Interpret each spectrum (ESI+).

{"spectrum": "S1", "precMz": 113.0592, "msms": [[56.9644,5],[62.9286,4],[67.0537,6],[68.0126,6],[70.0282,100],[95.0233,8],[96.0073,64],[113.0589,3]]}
Likely formula C6H8O2 ([M+H]+, ion C6H9O2+). Some main peaks are unassigned, so the spectrum may be mixed. tR 6.5 min.

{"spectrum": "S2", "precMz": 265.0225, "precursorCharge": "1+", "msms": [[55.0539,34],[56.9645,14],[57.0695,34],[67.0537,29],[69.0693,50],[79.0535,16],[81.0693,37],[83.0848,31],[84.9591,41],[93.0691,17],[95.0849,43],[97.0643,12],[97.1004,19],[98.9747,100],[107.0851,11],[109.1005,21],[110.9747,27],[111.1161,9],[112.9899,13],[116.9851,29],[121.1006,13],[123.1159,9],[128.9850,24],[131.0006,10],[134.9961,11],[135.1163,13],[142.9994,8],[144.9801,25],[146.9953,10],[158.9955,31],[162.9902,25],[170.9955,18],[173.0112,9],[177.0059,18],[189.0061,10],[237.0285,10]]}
Losses from the precursor: C6H12O6 to 84.9591. By mass alone: 57.0695 C4H9+, 55.0539 C4H7+. No confident formula. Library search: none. tR 6.5 min.

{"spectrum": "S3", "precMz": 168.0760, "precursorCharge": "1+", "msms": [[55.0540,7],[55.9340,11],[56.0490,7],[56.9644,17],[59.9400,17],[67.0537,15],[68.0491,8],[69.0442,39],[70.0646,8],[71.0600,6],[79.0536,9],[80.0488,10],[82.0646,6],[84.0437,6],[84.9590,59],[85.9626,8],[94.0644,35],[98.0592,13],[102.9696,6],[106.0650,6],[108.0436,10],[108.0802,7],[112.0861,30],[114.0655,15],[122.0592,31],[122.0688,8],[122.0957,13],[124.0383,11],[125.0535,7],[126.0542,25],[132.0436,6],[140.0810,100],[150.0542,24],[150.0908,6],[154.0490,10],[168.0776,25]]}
Tentative composition C7H10N3O2+. tR 6.5 min.
Peak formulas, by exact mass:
m/z 55.0540 C4H7+
m/z 56.0490 C3H6N+
m/z 67.0537 C5H7+
m/z 68.0491 C4H6N+
m/z 69.0442 C3H5N2+
m/z 70.0646 C4H8N+
m/z 71.0600 C3H7N2+
m/z 79.0536 C6H7+
m/z 80.0488 C5H6N+
m/z 82.0646 C5H8N+
m/z 84.0437 C4H6NO+
m/z 94.0644 C6H8N+
m/z 98.0592 C5H8NO+
m/z 108.0436 C6H6NO+
m/z 112.0861 C5H10N3+
m/z 114.0655 C4H8N3O+
m/z 124.0383 C6H6NO2+
m/z 126.0542 C6H8NO2+
m/z 140.0810 C6H10N3O+
m/z 168.0776 C7H10N3O2+ (precursor)

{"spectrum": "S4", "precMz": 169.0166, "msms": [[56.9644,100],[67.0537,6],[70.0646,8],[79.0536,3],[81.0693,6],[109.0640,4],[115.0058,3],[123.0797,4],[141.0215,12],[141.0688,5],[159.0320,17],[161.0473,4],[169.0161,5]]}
Probably not a sample metabolite as such: calcium adduct ion, CaC6H9O3+. tR 6.5 min.

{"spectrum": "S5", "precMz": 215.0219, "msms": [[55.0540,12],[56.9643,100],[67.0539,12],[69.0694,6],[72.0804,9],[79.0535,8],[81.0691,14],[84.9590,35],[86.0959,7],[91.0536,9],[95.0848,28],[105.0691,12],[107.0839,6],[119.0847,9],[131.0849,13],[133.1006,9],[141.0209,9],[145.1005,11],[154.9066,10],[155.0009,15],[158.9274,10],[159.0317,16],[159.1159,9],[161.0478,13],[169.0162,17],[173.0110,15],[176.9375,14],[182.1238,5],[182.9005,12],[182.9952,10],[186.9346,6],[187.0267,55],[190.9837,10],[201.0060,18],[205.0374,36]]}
Probably not a sample metabolite as such: calcium adduct ion, CaC7H11O5+. tR 6.5 min.

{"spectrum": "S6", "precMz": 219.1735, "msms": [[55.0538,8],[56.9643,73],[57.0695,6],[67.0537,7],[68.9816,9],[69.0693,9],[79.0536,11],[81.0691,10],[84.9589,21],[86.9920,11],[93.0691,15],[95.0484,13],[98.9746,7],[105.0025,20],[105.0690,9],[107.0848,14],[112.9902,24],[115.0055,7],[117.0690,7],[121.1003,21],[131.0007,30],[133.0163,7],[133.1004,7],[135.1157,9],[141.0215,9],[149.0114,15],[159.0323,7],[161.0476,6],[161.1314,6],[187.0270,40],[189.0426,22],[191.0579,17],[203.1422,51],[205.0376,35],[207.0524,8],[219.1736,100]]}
Tentative composition C15H23O+. Some main peaks are unassigned, so the spectrum may be mixed. tR 6.5 min.

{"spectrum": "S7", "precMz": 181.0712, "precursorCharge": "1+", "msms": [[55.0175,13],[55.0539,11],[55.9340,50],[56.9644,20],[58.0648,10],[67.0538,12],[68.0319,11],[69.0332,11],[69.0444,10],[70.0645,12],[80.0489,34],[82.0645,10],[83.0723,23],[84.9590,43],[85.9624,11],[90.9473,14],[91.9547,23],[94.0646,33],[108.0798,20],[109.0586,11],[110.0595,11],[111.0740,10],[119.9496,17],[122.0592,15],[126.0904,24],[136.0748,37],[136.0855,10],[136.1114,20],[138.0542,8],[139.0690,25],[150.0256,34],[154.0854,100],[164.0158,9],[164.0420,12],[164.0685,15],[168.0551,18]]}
Tentative composition C7H9N4O2+. A better scan would help confirm this. Some main peaks are unassigned, so the spectrum may be mixed. tR 6.5 min.

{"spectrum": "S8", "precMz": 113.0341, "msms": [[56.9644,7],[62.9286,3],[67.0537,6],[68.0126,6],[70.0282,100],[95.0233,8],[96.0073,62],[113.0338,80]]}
Tentatively Uracil, O=c1cc[nH]c(=O)[nH]1 (C4H4N2O2, [M+H]+). Class: Diazines. tR 6.5 min.
Peak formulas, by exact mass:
m/z 68.0126 C3H2NO+
m/z 70.0282 C3H4NO+
m/z 95.0233 C4H3N2O+
m/z 96.0073 C4H2NO2+
m/z 113.0338 C4H5N2O2+ (precursor)
Structure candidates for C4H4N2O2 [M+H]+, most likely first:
Uracil, O=c1cc[nH]c(=O)[nH]1 61%
not listed 39%

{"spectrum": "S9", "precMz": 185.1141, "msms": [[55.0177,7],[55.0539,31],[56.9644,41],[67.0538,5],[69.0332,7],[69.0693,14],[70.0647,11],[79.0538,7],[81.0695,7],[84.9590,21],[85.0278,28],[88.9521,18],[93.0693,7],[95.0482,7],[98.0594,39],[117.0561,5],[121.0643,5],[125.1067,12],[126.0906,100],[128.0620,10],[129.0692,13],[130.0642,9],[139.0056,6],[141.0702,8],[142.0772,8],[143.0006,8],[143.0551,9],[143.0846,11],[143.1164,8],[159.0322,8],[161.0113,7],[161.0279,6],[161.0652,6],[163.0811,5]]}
By mass alone: 143.1164 C7H15N2O+, 126.0906 C7H12NO+, 125.1067 C7H13N2+. No confident formula. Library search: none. tR 6.5 min.

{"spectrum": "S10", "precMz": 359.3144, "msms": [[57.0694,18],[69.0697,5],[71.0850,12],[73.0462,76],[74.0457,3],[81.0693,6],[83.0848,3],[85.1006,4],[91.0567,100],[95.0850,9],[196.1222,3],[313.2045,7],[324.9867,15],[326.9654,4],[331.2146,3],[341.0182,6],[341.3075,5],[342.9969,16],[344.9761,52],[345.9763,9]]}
The ion is C21H43O4+. Some main peaks are unassigned, so the spectrum may be mixed. tR 6.5 min.

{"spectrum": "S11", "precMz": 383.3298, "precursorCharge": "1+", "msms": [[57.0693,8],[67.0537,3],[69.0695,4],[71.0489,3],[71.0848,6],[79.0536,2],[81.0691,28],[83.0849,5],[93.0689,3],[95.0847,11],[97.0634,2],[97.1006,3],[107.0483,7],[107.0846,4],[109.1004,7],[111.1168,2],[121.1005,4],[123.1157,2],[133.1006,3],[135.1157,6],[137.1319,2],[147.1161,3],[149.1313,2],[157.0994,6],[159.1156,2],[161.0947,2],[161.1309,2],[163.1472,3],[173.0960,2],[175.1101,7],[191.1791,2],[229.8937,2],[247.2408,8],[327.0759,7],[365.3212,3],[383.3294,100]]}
Tentatively 3,5-cholestadien-7-one, CC(C)CCCC(C)C1CCC2C3C(=O)C=C4C=CCCC4(C)C3CCC12C or a related isomer (C27H42O, [M+H]+). Class: Steroids and steroid derivatives. tR 6.5 min.
Peak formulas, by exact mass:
m/z 57.0693 C4H9+
m/z 67.0537 C5H7+
m/z 69.0695 C5H9+
m/z 71.0489 C4H7O+
m/z 71.0848 C5H11+
m/z 79.0536 C6H7+
m/z 81.0691 C6H9+
m/z 83.0849 C6H11+
m/z 93.0689 C7H9+
m/z 95.0847 C7H11+
m/z 97.0634 C6H9O+
m/z 97.1006 C7H13+
m/z 107.0483 C7H7O+
m/z 107.0846 C8H11+
m/z 109.1004 C8H13+
m/z 111.1168 C8H15+
m/z 121.1005 C9H13+
m/z 123.1157 C9H15+
m/z 133.1006 C10H13+
m/z 135.1157 C10H15+
m/z 137.1319 C10H17+
m/z 147.1161 C11H15+
m/z 149.1313 C11H17+
m/z 157.0994 C12H13+
m/z 159.1156 C12H15+
m/z 161.0947 C11H13O+
m/z 161.1309 C12H17+
m/z 163.1472 C12H19+
m/z 175.1101 C12H15O+
m/z 191.1791 C14H23+
m/z 247.2408 C18H31+
m/z 383.3294 C27H43O+ (precursor)
Structure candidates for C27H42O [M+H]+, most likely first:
3,5-cholestadien-7-one, CC(C)CCCC(C)C1CCC2C3C(=O)C=C4C=CCCC4(C)C3CCC12C 41%
CC(C)CCCC(C)C1CCC2C3=CC=C4CC(=O)CCC4(C)C3CCC21C 20%
CC(C)CCCC(C)C1CCC2C3=CC(=O)C4CC=CCC4(C)C3CCC21C 6%
not listed 33%

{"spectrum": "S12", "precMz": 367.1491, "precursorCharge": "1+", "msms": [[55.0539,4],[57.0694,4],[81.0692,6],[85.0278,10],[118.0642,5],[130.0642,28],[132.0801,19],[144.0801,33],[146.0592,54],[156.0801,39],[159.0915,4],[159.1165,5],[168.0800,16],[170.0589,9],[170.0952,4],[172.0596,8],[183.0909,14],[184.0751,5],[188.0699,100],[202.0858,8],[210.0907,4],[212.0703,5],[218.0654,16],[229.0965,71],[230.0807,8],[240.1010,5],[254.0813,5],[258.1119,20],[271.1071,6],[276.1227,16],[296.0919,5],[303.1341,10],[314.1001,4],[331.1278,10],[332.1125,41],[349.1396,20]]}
Tentatively 1-beta-D-Glucopyranosyl-L-tryptophan, NC(Cc1cn(C2OC(CO)C(O)C(O)C2O)c2ccccc12)C(=O)O (C17H22N2O7, [M+H]+). Class: Nucleoside and nucleotide analogues. tR 6.5 min.
Peak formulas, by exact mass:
m/z 55.0539 C4H7+
m/z 81.0692 C6H9+
m/z 85.0278 C4H5O2+
m/z 118.0642 C8H8N+
m/z 130.0642 C9H8N+
m/z 132.0801 C9H10N+
m/z 144.0801 C10H10N+
m/z 146.0592 C9H8NO+
m/z 156.0801 C11H10N+
m/z 159.0915 C10H11N2+
m/z 159.1165 C12H15+
m/z 168.0800 C12H10N+
m/z 170.0589 C11H8NO+
m/z 172.0596 C7H10NO4+
m/z 183.0909 C12H11N2+
m/z 184.0751 C12H10NO+
m/z 188.0699 C11H10NO2+
m/z 202.0858 C12H12NO2+
m/z 210.0907 C14H12NO+
m/z 218.0654 C8H12NO6+
m/z 229.0965 C13H13N2O2+
m/z 240.1010 C15H14NO2+
m/z 314.1001 C17H16NO5+
Structure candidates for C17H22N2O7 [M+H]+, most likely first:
1-beta-D-Glucopyranosyl-L-tryptophan, NC(Cc1cn(C2OC(CO)C(O)C(O)C2O)c2ccccc12)C(=O)O 70%
Tryptophan 2-C-mannoside, NC(Cc1c(C2OC(CO)C(O)C(O)C2O)[nH]c2ccccc12)C(=O)O 9%
not listed 21%

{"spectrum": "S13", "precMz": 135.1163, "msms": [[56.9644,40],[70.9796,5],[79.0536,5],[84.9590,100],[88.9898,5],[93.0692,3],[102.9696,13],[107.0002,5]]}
Tentative composition C10H15+. Another ion of the same compound would help confirm this. Some main peaks are unassigned, so the spectrum may be mixed. tR 6.5 min.

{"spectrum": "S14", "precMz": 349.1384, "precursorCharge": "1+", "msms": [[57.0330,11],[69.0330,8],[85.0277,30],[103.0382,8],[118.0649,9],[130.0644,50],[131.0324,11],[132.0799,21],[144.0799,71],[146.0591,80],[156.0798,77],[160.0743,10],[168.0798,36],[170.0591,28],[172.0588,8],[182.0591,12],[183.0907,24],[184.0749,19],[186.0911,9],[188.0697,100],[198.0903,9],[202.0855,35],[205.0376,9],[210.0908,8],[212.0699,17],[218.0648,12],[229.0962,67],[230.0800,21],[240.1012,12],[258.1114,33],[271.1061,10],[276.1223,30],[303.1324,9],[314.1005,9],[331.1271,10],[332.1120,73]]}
Likely formula C17H20N2O6 ([M+H]+, ion C17H21N2O6+). tR 6.5 min.
Peak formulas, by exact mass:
m/z 57.0330 C3H5O+
m/z 69.0330 C4H5O+
m/z 85.0277 C4H5O2+
m/z 103.0382 C4H7O3+
m/z 118.0649 C8H8N+
m/z 130.0644 C9H8N+
m/z 131.0324 C5H7O4+
m/z 132.0799 C9H10N+
m/z 144.0799 C10H10N+
m/z 146.0591 C9H8NO+
m/z 156.0798 C11H10N+
m/z 160.0743 C10H10NO+
m/z 168.0798 C12H10N+
m/z 170.0591 C11H8NO+
m/z 172.0588 C7H10NO4+
m/z 182.0591 C12H8NO+
m/z 183.0907 C12H11N2+
m/z 184.0749 C12H10NO+
m/z 186.0911 C12H12NO+
m/z 188.0697 C11H10NO2+
m/z 198.0903 C13H12NO+
m/z 202.0855 C12H12NO2+
m/z 210.0908 C14H12NO+
m/z 212.0699 C13H10NO2+
m/z 218.0648 C8H12NO6+
m/z 229.0962 C13H13N2O2+
m/z 230.0800 C13H12NO3+
m/z 240.1012 C15H14NO2+
m/z 258.1114 C15H16NO3+
m/z 271.1061 C15H15N2O3+
m/z 303.1324 C16H19N2O4+
m/z 314.1005 C17H16NO5+
m/z 331.1271 C17H19N2O5+

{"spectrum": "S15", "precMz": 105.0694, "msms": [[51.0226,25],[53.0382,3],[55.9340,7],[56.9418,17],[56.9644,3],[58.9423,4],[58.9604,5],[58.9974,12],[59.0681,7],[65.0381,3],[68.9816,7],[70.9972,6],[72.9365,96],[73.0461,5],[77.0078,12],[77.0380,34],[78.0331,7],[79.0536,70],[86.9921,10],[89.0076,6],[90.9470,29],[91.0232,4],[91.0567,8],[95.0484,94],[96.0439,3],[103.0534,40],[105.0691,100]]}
Tentative composition C8H9+. tR 6.5 min.

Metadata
Organism: Homo sapiens
MS platform: Orbitrap Fusion Lumos
Extract: cold ethanol protein precipitation
Group: suite 1 material C
Method: C18 HSS T3, positive mode
Material: plasma (NIST RM 8231 suite)
Dataset: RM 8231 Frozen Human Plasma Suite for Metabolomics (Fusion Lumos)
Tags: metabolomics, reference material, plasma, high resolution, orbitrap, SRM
